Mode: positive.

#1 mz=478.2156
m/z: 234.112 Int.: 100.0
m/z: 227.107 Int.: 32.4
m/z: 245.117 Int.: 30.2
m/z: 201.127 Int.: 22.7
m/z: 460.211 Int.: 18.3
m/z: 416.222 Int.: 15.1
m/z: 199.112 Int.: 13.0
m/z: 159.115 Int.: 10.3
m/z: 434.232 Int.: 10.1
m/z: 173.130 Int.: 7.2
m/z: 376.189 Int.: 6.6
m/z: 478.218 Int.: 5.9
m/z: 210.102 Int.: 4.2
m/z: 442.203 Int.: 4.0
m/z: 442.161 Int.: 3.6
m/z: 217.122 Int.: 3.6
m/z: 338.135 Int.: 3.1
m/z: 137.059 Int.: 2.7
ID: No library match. Tentative formulas, best first: C19H38NNaO9P+ (score 0.11, explains 88%). Elutes at 384 s.

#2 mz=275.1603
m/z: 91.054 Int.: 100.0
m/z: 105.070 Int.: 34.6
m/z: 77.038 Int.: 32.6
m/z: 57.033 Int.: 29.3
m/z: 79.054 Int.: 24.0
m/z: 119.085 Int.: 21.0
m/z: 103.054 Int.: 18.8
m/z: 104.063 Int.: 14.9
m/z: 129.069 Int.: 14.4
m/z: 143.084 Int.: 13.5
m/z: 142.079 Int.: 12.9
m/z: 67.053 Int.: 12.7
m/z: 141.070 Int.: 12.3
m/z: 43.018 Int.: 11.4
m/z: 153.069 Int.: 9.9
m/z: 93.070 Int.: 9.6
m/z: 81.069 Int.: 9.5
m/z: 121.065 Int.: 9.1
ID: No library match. Tentative formulas, best first: C12H23N2O5+ (score 0.19, explains 92%). Low-mass fragments fit 119.085 C9H11+, 105.070 C8H9+, 93.070 C7H9+, 91.054 C7H7+, 81.069 C6H9+, 79.054 C6H7+, 77.038 C6H5+, 57.033 C3H5O+, 43.018 C2H3O+. Commonly read as 91.054 (benzyl or tropylium), though other structures fit. Elutes at 381 s.

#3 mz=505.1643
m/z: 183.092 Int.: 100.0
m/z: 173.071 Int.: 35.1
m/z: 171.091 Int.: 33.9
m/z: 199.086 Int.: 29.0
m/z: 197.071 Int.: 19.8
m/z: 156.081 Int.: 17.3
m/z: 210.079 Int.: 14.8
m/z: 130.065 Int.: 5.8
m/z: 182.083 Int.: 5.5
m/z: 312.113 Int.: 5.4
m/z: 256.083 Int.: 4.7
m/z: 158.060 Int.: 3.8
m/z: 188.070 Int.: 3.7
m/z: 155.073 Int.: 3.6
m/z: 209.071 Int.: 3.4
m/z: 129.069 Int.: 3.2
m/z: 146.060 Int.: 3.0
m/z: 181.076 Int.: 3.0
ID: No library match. Tentative formulas, best first: C20H29N2O13+ (score 0.17, explains 94%). Low-mass fragments fit 156.081 C11H10N+, 130.065 C9H8N+. Elutes at 391 s.

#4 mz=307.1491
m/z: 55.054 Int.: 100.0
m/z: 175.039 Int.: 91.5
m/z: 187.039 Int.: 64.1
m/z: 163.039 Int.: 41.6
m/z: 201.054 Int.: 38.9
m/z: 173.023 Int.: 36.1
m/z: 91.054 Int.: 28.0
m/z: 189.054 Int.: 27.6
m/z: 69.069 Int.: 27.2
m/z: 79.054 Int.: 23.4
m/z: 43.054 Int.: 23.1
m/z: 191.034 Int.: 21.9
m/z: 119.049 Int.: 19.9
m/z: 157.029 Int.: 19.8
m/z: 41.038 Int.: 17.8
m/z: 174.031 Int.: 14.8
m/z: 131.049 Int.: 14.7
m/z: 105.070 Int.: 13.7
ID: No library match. No formula scored well. Low-mass fragments fit 105.070 C8H9+, 91.054 C7H7+, 79.054 C6H7+, 69.069 C5H9+, 55.054 C4H7+, 43.054 C3H7+, 41.038 C3H5+. Commonly read as 91.054 (benzyl or tropylium), though other structures fit. Elutes at 382 s.

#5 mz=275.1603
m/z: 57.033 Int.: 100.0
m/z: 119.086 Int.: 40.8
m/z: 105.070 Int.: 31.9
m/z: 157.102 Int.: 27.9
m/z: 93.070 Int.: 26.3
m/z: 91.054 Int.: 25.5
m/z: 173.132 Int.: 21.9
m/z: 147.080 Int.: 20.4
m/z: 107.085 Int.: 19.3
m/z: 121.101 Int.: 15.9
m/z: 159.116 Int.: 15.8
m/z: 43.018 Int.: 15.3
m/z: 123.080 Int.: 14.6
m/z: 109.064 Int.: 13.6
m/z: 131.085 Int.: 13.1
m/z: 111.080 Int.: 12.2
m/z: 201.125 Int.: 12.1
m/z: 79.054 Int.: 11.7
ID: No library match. No formula scored well. Low-mass fragments fit 157.102 C12H13+, 121.101 C9H13+, 119.086 C9H11+, 107.085 C8H11+, 105.070 C8H9+, 93.070 C7H9+, 91.054 C7H7+, 79.054 C6H7+, 57.033 C3H5O+, 43.018 C2H3O+. Commonly read as 91.054 (benzyl or tropylium), though other structures fit. Elutes at 379 s.

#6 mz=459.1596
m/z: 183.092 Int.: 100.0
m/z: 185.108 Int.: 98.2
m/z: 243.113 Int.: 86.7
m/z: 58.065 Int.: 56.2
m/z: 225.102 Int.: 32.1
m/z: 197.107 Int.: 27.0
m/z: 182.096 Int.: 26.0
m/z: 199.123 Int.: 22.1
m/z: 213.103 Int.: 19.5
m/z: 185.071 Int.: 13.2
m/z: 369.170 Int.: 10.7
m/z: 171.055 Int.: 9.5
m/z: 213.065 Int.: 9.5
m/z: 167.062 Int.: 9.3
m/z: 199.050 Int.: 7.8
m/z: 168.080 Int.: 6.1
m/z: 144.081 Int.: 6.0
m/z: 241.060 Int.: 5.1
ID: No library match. Tentative formulas, best first: C19H27N2O11+ (score 0.40, explains 91%). Low-mass fragments fit 144.081 C10H10N+, 58.065 C3H8N+. Elutes at 390 s.

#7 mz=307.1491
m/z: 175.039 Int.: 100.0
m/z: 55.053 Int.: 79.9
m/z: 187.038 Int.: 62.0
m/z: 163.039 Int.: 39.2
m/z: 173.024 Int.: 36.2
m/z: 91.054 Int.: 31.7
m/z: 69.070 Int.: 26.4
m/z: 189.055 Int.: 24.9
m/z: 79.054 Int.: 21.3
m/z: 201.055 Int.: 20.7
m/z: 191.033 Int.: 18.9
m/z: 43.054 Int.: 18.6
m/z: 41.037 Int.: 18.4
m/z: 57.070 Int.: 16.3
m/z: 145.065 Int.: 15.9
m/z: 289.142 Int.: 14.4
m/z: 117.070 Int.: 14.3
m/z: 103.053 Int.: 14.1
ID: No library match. No formula scored well. Low-mass fragments fit 117.070 C9H9+, 103.053 C8H7+, 91.054 C7H7+, 79.054 C6H7+, 69.070 C5H9+, 57.070 C4H9+, 55.053 C4H7+, 43.054 C3H7+, 41.037 C3H5+. Commonly read as 91.054 (benzyl or tropylium), though other structures fit. Elutes at 379 s.

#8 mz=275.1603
m/z: 91.054 Int.: 100.0 <C7H7+>
m/z: 77.038 Int.: 61.9 <C6H5+>
m/z: 79.054 Int.: 40.8 <C6H7+>
m/z: 57.033 Int.: 35.4 <C3H5O+>
m/z: 105.070 Int.: 35.2 <C8H9+>
m/z: 119.085 Int.: 28.5 <C9H11+>
m/z: 43.018 Int.: 28.1 <C2H3O+>
m/z: 41.038 Int.: 21.1 <C3H5+>
m/z: 117.071 Int.: 16.4 <C9H9+>
m/z: 142.077 Int.: 15.4 <C11H10+•>
m/z: 67.054 Int.: 14.6 <C5H7+>
m/z: 93.069 Int.: 13.8 <C7H9+>
m/z: 55.053 Int.: 12.8 <C4H7+>
m/z: 129.070 Int.: 10.7 <C10H9+>
m/z: 115.054 Int.: 9.2 <C9H7+>
m/z: 143.086 Int.: 9.1 <C11H11+>
m/z: 103.053 Int.: 8.4 <C8H7+>
m/z: 167.086 Int.: 6.8
ID: Tentative composition C12H23N2O5+. This spectrum alone may not be enough to confirm it. Estimated probability 0.56. Elutes at 379 s.

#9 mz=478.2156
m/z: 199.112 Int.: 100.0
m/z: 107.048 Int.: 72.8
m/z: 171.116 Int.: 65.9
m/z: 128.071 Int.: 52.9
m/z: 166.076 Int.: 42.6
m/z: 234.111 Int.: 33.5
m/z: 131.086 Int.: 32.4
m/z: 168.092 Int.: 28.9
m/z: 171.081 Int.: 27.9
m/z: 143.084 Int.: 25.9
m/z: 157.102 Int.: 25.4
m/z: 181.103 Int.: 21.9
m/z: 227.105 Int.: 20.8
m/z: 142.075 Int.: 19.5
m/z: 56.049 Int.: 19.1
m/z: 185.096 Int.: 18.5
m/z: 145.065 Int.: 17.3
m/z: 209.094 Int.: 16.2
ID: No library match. No formula scored well. Low-mass fragments fit 171.116 C13H15+, 157.102 C12H13+, 131.086 C10H11+, 56.049 C3H6N+. Elutes at 382 s.

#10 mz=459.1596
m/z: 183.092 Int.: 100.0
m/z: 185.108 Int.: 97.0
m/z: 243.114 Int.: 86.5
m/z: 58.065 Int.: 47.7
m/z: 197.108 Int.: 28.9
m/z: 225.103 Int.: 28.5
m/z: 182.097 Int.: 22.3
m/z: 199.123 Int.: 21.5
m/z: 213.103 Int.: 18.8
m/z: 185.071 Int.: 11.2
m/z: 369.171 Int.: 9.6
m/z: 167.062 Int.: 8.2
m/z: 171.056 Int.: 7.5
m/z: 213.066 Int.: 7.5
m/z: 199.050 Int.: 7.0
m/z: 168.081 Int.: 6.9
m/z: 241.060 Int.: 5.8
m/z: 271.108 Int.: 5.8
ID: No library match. Tentative formulas, best first: C19H27N2O11+ (score 0.44, explains 91%). Low-mass fragments fit 58.065 C3H8N+. Elutes at 387 s.

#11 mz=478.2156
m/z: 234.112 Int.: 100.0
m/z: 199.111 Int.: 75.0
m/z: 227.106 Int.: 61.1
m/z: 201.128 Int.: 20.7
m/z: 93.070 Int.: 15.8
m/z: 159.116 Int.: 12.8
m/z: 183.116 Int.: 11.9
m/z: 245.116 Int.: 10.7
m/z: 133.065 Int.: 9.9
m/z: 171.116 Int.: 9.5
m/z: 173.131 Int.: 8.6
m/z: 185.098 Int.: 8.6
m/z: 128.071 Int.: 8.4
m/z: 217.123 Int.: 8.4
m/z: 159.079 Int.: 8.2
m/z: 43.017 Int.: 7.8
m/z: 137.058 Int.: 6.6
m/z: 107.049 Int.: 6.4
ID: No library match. Tentative formulas, best first: C23H32N3O8+ (score 0.24, explains 93%); C21H33N3NaO8+ (score 0.15, explains 93%); C27H32N3O3S+ (score 0.14, explains 97%). Low-mass fragments fit 171.116 C13H15+, 159.116 C12H15+, 128.071 C6H10NO2+, 93.070 C7H9+, 43.017 C2H3O+. Elutes at 384 s.

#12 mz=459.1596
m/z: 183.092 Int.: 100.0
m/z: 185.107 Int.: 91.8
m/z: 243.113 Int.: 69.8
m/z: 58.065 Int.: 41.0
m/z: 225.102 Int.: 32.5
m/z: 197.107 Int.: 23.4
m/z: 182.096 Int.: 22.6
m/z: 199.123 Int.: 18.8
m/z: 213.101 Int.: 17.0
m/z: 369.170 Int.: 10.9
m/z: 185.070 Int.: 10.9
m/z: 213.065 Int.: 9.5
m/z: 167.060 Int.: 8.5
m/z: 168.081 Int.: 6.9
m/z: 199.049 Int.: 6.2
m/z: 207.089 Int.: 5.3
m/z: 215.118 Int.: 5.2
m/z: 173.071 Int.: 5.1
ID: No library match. Tentative formulas, best first: C19H27N2O11+ (score 0.40, explains 94%). Low-mass fragments fit 58.065 C3H8N+. Elutes at 392 s.

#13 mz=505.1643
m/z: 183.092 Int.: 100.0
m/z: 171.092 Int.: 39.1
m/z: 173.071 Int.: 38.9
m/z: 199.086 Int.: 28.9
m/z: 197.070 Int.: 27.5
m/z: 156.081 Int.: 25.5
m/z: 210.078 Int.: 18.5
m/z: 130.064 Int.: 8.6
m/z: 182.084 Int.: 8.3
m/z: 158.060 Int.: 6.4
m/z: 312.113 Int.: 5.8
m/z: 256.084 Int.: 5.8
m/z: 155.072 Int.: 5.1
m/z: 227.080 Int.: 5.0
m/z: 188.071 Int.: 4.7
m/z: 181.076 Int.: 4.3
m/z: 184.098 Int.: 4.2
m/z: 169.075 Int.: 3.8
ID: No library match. Tentative formulas, best first: C20H29N2O13+ (score 0.18, explains 97%). Low-mass fragments fit 156.081 C11H10N+, 130.064 C9H8N+. Elutes at 392 s.

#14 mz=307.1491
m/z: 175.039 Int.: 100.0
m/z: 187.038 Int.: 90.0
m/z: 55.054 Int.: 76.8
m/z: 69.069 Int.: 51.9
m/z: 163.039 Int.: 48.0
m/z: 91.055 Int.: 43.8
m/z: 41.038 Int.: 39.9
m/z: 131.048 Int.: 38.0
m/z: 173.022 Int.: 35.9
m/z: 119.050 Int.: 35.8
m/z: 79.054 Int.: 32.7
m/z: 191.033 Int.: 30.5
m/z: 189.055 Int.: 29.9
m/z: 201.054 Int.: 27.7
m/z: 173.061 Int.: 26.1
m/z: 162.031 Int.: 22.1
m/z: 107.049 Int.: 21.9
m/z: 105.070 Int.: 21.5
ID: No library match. No formula scored well. Low-mass fragments fit 105.070 C8H9+, 91.055 C7H7+, 79.054 C6H7+, 69.069 C5H9+, 55.054 C4H7+, 41.038 C3H5+. Commonly read as 91.055 (benzyl or tropylium), though other structures fit. Elutes at 390 s.

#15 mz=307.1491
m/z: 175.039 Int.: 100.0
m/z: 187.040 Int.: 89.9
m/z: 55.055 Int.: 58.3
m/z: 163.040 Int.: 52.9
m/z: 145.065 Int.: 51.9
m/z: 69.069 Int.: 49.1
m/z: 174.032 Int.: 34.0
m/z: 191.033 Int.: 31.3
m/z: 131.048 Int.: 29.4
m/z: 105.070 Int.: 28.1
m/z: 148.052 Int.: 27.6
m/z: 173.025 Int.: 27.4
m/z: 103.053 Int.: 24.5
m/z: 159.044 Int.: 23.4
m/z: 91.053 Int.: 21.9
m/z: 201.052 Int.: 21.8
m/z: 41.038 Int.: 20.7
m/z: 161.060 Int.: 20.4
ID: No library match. No formula scored well. Low-mass fragments fit 105.070 C8H9+, 91.053 C7H7+, 69.069 C5H9+, 55.055 C4H7+, 41.038 C3H5+. Commonly read as 91.053 (benzyl or tropylium), though other structures fit. Elutes at 386 s.

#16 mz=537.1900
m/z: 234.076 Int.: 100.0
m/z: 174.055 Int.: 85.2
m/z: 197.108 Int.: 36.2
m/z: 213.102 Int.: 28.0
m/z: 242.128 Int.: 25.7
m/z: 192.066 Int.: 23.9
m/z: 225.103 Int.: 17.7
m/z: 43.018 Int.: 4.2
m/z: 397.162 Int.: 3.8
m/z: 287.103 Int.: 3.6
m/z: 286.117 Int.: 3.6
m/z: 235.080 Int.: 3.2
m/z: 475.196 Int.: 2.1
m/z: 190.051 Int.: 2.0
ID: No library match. Tentative formulas, best first: C21H33N2O14+ (score 0.14, explains 94%). Elutes at 378 s.

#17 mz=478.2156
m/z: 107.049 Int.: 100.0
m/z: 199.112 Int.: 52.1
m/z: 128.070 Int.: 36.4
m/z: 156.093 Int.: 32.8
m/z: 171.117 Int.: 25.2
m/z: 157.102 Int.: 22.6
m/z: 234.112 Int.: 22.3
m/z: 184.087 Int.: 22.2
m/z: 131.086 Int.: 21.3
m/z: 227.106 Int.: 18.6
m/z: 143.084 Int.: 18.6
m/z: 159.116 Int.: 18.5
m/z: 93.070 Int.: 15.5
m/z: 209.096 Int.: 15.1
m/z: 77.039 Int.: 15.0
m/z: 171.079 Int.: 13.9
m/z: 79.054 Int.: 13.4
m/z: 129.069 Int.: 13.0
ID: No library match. No formula scored well. Low-mass fragments fit 171.117 C13H15+, 159.116 C12H15+, 157.102 C12H13+, 131.086 C10H11+, 93.070 C7H9+, 79.054 C6H7+, 77.039 C6H5+. Elutes at 384 s.

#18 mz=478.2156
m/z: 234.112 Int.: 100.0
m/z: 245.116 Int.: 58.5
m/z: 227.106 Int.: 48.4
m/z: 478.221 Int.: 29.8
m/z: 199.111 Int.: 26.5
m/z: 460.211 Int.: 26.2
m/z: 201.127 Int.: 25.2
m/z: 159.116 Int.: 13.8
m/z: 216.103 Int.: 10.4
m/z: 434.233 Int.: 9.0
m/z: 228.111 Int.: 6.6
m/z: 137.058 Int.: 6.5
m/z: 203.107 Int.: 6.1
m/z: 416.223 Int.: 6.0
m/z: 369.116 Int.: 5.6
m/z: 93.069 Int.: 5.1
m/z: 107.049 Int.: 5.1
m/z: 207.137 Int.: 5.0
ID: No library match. Tentative formulas, best first: C19H38NNaO9P+ (score 0.09, explains 93%). Low-mass fragments fit 159.116 C12H15+, 93.069 C7H9+. Elutes at 382 s.

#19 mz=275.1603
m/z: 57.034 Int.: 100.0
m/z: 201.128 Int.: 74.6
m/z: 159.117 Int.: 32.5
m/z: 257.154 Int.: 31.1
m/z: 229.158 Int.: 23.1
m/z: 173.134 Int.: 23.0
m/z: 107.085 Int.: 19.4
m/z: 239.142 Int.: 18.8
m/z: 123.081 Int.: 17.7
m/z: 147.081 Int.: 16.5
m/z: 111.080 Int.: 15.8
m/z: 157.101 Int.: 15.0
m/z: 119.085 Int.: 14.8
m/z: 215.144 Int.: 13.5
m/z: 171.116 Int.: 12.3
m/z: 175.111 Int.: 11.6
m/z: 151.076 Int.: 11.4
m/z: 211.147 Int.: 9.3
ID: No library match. No formula scored well. Low-mass fragments fit 123.081 C8H11O+, 119.085 C9H11+, 107.085 C8H11+, 57.034 C3H5O+. Elutes at 380 s.

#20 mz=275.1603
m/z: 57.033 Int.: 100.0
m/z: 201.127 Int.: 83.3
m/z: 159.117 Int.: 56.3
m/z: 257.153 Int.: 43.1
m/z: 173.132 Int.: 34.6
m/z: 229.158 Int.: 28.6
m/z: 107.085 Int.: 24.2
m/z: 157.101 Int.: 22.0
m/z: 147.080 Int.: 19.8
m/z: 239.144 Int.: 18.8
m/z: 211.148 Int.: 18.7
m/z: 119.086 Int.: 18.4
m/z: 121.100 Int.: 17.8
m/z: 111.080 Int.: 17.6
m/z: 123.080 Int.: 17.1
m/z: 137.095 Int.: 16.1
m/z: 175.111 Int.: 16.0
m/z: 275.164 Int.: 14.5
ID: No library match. No formula scored well. Low-mass fragments fit 119.086 C9H11+, 107.085 C8H11+, 57.033 C3H5O+. Elutes at 379 s.

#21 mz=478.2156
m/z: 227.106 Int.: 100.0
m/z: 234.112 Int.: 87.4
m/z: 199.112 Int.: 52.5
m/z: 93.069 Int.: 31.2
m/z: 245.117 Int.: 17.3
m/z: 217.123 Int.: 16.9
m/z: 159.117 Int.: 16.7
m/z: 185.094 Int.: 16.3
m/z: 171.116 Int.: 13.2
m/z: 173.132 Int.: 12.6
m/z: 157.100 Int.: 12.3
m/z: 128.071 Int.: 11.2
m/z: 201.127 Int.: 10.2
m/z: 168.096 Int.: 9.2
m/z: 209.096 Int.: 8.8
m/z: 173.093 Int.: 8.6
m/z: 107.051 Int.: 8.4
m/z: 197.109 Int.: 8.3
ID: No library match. No formula scored well. Low-mass fragments fit 173.132 C13H17+, 171.116 C13H15+, 159.117 C12H15+, 128.071 C6H10NO2+, 93.069 C7H9+. Elutes at 382 s.

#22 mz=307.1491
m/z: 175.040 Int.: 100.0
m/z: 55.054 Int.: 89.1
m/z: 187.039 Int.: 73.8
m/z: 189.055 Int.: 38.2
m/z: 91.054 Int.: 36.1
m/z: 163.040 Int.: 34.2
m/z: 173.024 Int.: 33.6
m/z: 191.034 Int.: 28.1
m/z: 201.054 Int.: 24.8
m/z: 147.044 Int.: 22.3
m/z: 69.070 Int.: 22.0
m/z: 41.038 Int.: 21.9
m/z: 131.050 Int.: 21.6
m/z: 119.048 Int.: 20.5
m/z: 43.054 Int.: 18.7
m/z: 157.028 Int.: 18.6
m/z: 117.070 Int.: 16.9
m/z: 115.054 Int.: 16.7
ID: Tentative composition C15H24NaO5+. This spectrum alone may not be enough to confirm it. Elutes at 380 s.

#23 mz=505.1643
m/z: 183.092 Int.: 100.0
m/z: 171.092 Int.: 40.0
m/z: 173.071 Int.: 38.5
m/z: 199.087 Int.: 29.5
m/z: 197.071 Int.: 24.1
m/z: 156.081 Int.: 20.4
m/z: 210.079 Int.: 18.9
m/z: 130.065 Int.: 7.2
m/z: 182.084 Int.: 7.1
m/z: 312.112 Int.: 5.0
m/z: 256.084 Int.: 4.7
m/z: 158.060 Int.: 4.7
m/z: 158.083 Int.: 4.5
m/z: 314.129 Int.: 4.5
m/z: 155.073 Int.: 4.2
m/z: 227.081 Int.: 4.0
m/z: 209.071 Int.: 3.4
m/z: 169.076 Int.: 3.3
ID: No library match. Tentative formulas, best first: C20H29N2O13+ (score 0.14, explains 94%). Low-mass fragments fit 156.081 C11H10N+, 130.065 C9H8N+. Elutes at 388 s.

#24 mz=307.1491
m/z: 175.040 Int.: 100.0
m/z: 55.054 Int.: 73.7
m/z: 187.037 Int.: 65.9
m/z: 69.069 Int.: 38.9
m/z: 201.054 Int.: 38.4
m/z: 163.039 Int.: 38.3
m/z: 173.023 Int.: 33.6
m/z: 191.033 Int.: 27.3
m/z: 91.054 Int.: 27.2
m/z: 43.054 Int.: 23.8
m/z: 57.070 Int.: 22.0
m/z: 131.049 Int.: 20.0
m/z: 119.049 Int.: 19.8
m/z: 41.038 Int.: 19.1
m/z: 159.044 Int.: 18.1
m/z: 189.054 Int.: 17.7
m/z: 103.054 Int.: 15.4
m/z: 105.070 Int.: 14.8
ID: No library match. No formula scored well. Low-mass fragments fit 105.070 C8H9+, 103.054 C8H7+, 91.054 C7H7+, 69.069 C5H9+, 57.070 C4H9+, 55.054 C4H7+, 43.054 C3H7+, 41.038 C3H5+. Commonly read as 91.054 (benzyl or tropylium), though other structures fit. Elutes at 383 s.

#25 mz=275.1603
m/z: 91.053 Int.: 100.0 <C7H7+>
m/z: 105.070 Int.: 63.7 <C8H9+>
m/z: 79.054 Int.: 52.9 <C6H7+>
m/z: 77.038 Int.: 36.1 <C6H5+>
m/z: 119.084 Int.: 31.1
m/z: 57.033 Int.: 29.9 <C3H5O+>
m/z: 43.018 Int.: 24.9 <C2H3O+>
m/z: 143.086 Int.: 24.6 <C11H11+>
m/z: 55.054 Int.: 23.7 <C4H7+>
m/z: 141.068 Int.: 17.4
m/z: 93.069 Int.: 16.9 <C7H9+>
m/z: 65.038 Int.: 16.3 <C5H5+>
m/z: 116.061 Int.: 13.5 <C9H8+•>
m/z: 67.054 Int.: 13.2 <C5H7+>
m/z: 129.070 Int.: 12.3 <C10H9+>
m/z: 115.053 Int.: 12.2
m/z: 131.086 Int.: 11.8 <C10H11+>
m/z: 166.077 Int.: 11.1
ID: Tentative composition C12H23N2O5+. This spectrum alone may not be enough to confirm it. Estimated probability 0.61. Elutes at 383 s.

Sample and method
Sample origin: Penicillium atrosanguineum
MS platform: 6545 Q-TOF LC/MS
Preparation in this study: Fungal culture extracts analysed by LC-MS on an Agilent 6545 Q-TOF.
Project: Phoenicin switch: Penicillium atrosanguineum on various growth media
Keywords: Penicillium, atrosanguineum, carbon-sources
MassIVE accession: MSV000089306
